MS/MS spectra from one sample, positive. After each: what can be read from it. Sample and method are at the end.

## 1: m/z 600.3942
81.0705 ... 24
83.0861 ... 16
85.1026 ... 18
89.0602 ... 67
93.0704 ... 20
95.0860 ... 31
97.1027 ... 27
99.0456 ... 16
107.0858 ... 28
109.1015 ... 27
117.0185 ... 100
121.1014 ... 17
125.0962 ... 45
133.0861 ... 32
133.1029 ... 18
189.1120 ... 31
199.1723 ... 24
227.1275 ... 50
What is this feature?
Low-mass fragments fit 133.0861 C6H13O3+, 125.0962 C8H13O+, 121.1014 C9H13+, 117.0185 C4H5O4+, 109.1015 C8H13+, 107.0858 C8H11+, 95.0860 C7H11+, 93.0704 C7H9+, 89.0602 C4H9O2+, 83.0861 C6H11+, 81.0705 C6H9+. Formula candidates: C28H58NO12+ (79% of fragment height). It comes off at 5.1 min.

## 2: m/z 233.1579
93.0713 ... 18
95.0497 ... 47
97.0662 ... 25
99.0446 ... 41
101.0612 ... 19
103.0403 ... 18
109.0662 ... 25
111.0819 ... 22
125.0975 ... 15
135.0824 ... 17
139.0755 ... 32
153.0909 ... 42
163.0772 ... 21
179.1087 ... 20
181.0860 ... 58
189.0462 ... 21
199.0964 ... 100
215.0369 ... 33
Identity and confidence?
Unknown. It comes off at 0.9 min.

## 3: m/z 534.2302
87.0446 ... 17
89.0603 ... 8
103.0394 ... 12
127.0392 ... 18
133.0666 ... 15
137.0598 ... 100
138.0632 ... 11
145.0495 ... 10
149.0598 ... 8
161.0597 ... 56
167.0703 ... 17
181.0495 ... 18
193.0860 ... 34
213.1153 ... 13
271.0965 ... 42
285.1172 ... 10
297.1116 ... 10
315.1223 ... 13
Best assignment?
C27H36NO10+; most likely C27H32O10 as [M+NH4]+. No structure assigned. Estimated probability 0.77. It comes off at 2.3 min.
Possible structures for C27H32O10 [M+NH4]+ (probability): COc1cc(C(O)C(CO)Oc2ccc(C(O)C(CO)c3ccc(O)c(OC)c3)cc2OC)ccc1O, p=0.18; not listed, p=0.82
Fragment ions: m/z 315.1223 C18H19O5+; m/z 297.1116 C18H17O4+; m/z 285.1172 C10H21O9+; m/z 271.0965 C16H15O4+; m/z 213.1153 C14H15NO+•; m/z 193.0860 C11H13O3+; m/z 181.0495 C9H9O4+; m/z 167.0703 C9H11O3+; m/z 161.0597 C10H9O2+; m/z 149.0598 C9H9O2+; m/z 145.0495 C6H9O4+; m/z 137.0598 C8H9O2+; m/z 127.0392 C6H7O3+; m/z 103.0394 C4H7O3+; m/z 89.0603 C4H9O2+; m/z 87.0446 C4H7O2+

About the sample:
Listed for the study as a whole: Homo sapiens, environmental samples
Acquired on: Orbitrap (Q-Exactive)
Preparation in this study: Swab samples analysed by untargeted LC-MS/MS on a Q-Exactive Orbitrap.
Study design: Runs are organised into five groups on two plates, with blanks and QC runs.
Material: swab
MassIVE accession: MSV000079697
